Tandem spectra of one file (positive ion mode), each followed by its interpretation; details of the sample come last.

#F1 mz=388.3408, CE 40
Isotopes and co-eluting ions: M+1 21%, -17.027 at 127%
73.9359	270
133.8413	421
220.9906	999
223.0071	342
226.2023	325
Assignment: Best ion formula, uncertain: C22H46NO4+. Another ion of the same compound would help confirm this. Some main peaks are unassigned, so the spectrum may be mixed. Elutes at 2.6 min.

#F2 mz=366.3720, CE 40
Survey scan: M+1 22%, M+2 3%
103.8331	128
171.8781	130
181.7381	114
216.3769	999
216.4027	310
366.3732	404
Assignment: Best ion formula, uncertain: C24H48NO+. A better scan would help confirm this. Some main peaks are unassigned, so the spectrum may be mixed. Elutes at 2.6 min.

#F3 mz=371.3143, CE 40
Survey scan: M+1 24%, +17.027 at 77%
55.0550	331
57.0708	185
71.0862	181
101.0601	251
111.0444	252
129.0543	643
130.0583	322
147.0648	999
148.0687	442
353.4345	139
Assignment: Likely Di(2-ethylhexyl) adipate, CCCCC(CC)COC(=O)CCCCC(=O)OCC(CC)CCCC (C22H42O4, [M+H]+). Class: Fatty Acyls. Elutes at 2.6 min.
Annotated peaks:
- 55.0550 = C4H7+
- 57.0708 = C4H9+ from *CCCC
- 71.0862 = C5H11+
- 101.0601 = C5H9O2+
- 111.0444 = C6H7O2+
- 129.0543 = C6H9O3+
- 147.0648 = C6H11O4+
Possible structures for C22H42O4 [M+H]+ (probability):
- Di(2-ethylhexyl) adipate, CCCCC(CC)COC(=O)CCCCC(=O)OCC(CC)CCCC, p=83%
- not listed, p=17%

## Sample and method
Acquired on: Thermo Q Exactive Orbitrap
Run type: medium control
Material: DMEM with 10% fetal bovine serum
Run details: group: DON; chromatography: HILIC; SeQuant ZIC-pHILIC 5um polymer, 150x2.1mm
Study: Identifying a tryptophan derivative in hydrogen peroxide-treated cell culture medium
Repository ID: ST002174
